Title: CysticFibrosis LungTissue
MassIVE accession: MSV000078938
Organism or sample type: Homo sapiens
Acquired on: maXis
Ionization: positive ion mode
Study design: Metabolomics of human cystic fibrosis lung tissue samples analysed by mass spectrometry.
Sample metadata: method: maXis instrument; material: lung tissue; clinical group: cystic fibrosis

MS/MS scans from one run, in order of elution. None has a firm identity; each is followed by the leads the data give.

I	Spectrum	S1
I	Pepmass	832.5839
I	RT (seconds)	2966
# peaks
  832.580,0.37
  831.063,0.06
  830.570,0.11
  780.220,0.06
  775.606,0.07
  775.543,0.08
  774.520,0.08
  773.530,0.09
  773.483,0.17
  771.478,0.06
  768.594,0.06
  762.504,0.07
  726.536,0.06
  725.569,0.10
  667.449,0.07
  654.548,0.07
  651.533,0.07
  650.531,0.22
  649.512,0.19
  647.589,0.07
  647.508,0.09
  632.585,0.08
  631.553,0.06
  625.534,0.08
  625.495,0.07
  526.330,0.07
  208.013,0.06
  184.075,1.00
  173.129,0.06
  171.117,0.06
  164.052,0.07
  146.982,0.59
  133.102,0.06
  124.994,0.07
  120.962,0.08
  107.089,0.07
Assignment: Likely formula C48H82NO8P ([M+H]+, ion C48H83NO8P+). Likely class: Glycerophospholipids. (p = 0.75).
Assigned peaks: m/z 133.102 C10H13+; m/z 146.982 C4H4O4P+; m/z 171.117 C13H15+; m/z 526.330 C28H49NO6P+; m/z 625.495 C37H70O5P+; m/z 762.504 C43H73NO8P+ (loss of C5H10); m/z 832.580 C48H83NO8P+ precursor

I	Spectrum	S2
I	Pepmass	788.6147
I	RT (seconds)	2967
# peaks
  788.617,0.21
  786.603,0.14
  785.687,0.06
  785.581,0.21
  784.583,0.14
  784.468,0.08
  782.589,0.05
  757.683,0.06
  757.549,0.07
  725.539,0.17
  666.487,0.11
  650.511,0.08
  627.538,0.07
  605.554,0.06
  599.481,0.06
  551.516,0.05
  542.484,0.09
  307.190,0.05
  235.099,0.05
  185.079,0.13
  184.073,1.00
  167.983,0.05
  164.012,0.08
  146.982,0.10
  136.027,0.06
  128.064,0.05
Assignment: Likely formula C44H86NO8P ([M+H]+, ion C44H87NO8P+). Likely class: Glycerophospholipids. (p = 0.76).
Assigned peaks: m/z 185.079 C9H13O4+; m/z 307.190 C18H27O4+; m/z 599.481 C35H68O5P+ (loss of C9H19NO3); m/z 605.554 C39H73O4+ (loss of C5H14NO4P); m/z 627.538 C41H71O4+ (loss of C3H16NO4P); m/z 650.511 C35H73NO7P+ (loss of C9H14O); m/z 788.617 C44H87NO8P+ precursor

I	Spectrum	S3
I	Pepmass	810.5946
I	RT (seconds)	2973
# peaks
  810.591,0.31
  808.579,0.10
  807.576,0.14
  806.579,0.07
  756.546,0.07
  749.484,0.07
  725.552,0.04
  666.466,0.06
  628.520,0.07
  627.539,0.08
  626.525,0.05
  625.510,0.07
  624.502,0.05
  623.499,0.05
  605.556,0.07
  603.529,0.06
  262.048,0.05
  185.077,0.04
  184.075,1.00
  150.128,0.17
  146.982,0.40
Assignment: Probably PC 38:4, C46H84NO8P, as [M+H]+. (p = 0.75).
Assigned peaks: m/z 150.128 C10H16N+; m/z 605.556 C39H73O4+; m/z 623.499 C34H72O7P+ (loss of C12H13NO); m/z 624.502 C33H71NO7P+ (loss of C13H14O); m/z 627.539 C41H71O4+ (loss of C5H14NO4P); m/z 725.552 C42H78O7P+ (loss of C4H7NO)

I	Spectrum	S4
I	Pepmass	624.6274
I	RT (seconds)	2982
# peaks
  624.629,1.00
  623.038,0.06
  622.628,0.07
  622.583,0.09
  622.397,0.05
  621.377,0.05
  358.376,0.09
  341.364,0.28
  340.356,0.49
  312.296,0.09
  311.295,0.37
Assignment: Tentatively 2-[2-hydroxyethyl(octadecyl)amino]ethyl octadecanoate, CCCCCCCCCCCCCCCCCCN(CCO)CCOC(=O)CCCCCCCCCCCCCCCCC or a related isomer (C40H81NO3, [M+H]+). Likely class: Fatty Acyls. (p = 0.67).
Assigned peaks: m/z 311.295 C20H39O2+; m/z 340.356 C22H46NO+; m/z 624.629 C40H82NO3+ precursor
Ranked candidates for C40H81NO3 [M+H]+: 2-[2-hydroxyethyl(octadecyl)amino]ethyl octadecanoate, CCCCCCCCCCCCCCCCCCN(CCO)CCOC(=O)CCCCCCCCCCCCCCCCC, p=67%; none of these, p=33%

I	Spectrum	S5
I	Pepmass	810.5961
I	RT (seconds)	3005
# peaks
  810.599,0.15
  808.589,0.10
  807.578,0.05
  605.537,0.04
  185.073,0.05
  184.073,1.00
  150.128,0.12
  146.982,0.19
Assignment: Likely formula C46H84NO8P ([M+H]+, ion C46H85NO8P+). Likely class: Glycerophospholipids. (p = 0.90).
Assigned peaks: m/z 150.128 C10H16N+; m/z 810.599 C46H85NO8P+ precursor

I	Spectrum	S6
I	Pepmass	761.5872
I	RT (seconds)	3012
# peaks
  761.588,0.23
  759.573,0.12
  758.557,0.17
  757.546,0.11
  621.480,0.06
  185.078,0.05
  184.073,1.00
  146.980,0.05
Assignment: A weak lead: PC 34:1, C42H82NO8P, [M+H]+. The selected precursor is its M+1 isotope peak. (p = 0.63)

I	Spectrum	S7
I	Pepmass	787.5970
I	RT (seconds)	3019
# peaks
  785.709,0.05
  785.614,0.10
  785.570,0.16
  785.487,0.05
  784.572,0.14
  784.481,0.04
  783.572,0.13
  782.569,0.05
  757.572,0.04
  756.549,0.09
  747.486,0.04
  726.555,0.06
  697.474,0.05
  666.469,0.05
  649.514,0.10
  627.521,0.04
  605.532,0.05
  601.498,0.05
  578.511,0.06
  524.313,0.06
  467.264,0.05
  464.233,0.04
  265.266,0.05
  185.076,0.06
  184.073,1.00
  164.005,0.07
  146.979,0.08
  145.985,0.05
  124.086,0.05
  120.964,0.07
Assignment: Likely formula C43H80NO8P ([M+NH4]+, ion C43H84N2O8P+). (p = 0.75).
Assigned peaks: m/z 265.266 C17H33N2+; m/z 756.549 C42H79NO8P+ (loss of CH5N)

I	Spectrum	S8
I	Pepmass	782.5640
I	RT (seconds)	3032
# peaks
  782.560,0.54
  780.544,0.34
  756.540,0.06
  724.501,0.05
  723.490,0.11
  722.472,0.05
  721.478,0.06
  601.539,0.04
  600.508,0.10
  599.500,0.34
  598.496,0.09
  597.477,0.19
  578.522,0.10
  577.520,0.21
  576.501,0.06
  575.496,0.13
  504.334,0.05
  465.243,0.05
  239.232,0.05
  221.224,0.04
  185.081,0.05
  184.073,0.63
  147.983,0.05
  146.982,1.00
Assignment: Probably PC 34:1, C42H82NO8P, as [M+Na]+. (p = 0.84).
Assigned peaks: m/z 146.982 C2H5NaO4P+; m/z 185.081 C9H13O4+; m/z 723.490 C39H73NaO8P+ (loss of C3H9N); m/z 782.560 C42H82NNaO8P+ precursor

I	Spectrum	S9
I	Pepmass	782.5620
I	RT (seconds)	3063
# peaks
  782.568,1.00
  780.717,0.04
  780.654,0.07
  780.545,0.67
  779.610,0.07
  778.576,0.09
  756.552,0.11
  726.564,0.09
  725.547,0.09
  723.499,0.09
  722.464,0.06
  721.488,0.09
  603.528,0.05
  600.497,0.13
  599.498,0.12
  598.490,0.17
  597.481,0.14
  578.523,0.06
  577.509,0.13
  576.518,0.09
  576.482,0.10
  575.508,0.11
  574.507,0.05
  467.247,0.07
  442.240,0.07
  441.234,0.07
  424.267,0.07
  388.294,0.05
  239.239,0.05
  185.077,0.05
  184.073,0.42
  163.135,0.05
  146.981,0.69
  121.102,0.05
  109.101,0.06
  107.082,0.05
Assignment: Tentative composition C44H81NO8P+. This scan alone may not settle the call.

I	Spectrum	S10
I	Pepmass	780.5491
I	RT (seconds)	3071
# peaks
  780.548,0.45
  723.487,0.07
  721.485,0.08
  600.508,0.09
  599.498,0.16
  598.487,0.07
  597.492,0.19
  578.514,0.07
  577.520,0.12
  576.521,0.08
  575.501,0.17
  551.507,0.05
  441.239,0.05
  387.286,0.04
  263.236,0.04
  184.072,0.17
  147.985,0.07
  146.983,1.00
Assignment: Probably PC 34:2, C42H80NO8P, as [M+Na]+. (p = 0.90).
Assigned peaks: m/z 721.485 C39H71NaO8P+ (loss of C3H9N); m/z 723.487 C39H73NaO8P+ (loss of C3H7N); m/z 780.548 C42H80NNaO8P+ precursor

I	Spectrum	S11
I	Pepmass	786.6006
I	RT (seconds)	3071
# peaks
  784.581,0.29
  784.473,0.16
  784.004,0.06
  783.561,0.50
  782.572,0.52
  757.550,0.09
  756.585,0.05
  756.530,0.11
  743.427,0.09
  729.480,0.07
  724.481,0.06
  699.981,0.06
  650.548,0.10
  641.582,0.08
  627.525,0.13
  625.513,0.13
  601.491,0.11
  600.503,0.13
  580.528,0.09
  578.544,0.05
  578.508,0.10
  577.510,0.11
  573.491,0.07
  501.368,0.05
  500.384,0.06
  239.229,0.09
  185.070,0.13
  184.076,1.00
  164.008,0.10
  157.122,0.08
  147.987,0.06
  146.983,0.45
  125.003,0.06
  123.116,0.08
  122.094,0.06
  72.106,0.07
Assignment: Tentative composition C44H85NO8P+. Likely class: Glycerophospholipids. (p = 0.75).
Assigned peaks: m/z 123.116 C9H15+; m/z 146.983 C4H4O4P+; m/z 157.122 C9H17O2+; m/z 500.384 C28H55NO4P+; m/z 501.368 C28H54O5P+; m/z 573.491 C37H65O4+; m/z 756.585 C43H83NO7P+ (loss of CH2O)

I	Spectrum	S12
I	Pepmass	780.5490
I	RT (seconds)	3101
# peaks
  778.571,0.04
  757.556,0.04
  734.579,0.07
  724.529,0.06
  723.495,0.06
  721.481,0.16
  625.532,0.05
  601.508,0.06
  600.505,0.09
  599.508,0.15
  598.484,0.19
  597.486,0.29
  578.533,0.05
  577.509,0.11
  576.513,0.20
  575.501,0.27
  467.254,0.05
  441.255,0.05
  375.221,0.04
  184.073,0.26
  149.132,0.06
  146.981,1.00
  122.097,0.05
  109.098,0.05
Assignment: A weak lead: PC 34:2, C42H80NO8P, [M+Na]+. (p = 0.54).
Assigned peaks: m/z 122.097 C8H12N+; m/z 146.981 C2H5NaO4P+; m/z 149.132 C11H17+; m/z 467.254 C23H41NaO6P+; m/z 721.481 C39H71NaO8P+ (loss of C3H9N); m/z 723.495 C39H73NaO8P+ (loss of C3H7N)

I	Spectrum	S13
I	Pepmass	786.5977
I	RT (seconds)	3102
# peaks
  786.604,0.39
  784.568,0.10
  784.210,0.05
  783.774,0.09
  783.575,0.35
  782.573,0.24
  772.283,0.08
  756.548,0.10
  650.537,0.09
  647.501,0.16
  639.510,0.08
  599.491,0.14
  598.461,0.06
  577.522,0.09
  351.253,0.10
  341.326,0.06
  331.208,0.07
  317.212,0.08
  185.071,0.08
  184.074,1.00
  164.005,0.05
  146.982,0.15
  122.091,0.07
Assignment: Tentative composition C44H85NO8P+. (p = 0.65).
Assigned peaks: m/z 317.212 C20H29O3+; m/z 331.208 C24H27O+; m/z 351.253 C21H35O4+; m/z 577.522 C37H69O4+; m/z 598.461 C34H65NO5P+ (loss of C10H20O3); m/z 639.510 C38H72O5P+ (loss of C6H13NO3); m/z 647.501 C36H72O7P+ (loss of C8H13NO); m/z 756.548 C42H79NO8P+ (loss of C2H6); m/z 786.604 C44H85NO8P+ precursor

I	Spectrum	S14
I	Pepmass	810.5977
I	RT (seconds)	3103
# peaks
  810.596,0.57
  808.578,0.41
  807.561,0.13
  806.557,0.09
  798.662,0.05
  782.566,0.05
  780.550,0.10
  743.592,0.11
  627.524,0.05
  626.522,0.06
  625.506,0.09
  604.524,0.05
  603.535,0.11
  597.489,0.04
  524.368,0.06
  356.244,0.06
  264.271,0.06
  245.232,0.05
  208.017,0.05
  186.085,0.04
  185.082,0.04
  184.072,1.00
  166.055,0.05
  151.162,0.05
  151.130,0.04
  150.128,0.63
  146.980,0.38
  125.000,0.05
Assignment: Likely formula C46H84NO8P ([M+H]+, ion C46H85NO8P+). Likely class: Glycerophospholipids. (p = 0.84).
Assigned peaks: m/z 125.000 C2H6O4P+; m/z 150.128 C10H16N+; m/z 185.082 C9H13O4+; m/z 208.017 C9H7NO3P+; m/z 264.271 C18H34N+; m/z 356.244 C19H34NO5+; m/z 524.368 C26H55NO7P+; m/z 603.535 C39H71O4+; m/z 743.592 C43H84O7P+ (loss of C3HNO); m/z 780.550 C44H79NO8P+ (loss of C2H6); m/z 782.566 C44H81NO8P+ (loss of C2H4); m/z 810.596 C46H85NO8P+ precursor

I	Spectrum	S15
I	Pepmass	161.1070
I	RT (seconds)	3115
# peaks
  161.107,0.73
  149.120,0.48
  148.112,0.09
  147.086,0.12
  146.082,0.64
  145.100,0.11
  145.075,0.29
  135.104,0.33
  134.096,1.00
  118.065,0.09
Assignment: Likely formula C10H12N2 ([M+H]+, ion C10H13N2+). (p = 0.75).
Assigned peaks: m/z 118.065 C8H8N+ (loss of C2H5N); m/z 134.096 C9H12N+ (loss of HCN); m/z 145.075 C9H9N2+ (loss of CH4); m/z 161.107 C10H13N2+ precursor

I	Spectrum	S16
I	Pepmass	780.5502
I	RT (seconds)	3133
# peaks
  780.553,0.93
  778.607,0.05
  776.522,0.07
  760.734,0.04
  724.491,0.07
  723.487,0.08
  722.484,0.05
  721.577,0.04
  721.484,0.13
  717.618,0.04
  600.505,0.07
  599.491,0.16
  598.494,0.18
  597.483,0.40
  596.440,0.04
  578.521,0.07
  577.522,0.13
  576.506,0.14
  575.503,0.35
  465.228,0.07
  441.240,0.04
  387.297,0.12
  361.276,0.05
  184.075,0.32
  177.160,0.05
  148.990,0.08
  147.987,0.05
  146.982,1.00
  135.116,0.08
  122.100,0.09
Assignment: A weak lead: PC 34:2, C42H80NO8P, [M+Na]+. (p = 0.65).
Assigned peaks: m/z 146.982 C2H5NaO4P+; m/z 387.297 C20H45NaO3P+; m/z 721.484 C39H71NaO8P+ (loss of C3H9N); m/z 723.487 C39H73NaO8P+ (loss of C3H7N); m/z 724.491 C38H72NNaO8P+ (loss of C4H8); m/z 780.553 C42H80NNaO8P+ precursor
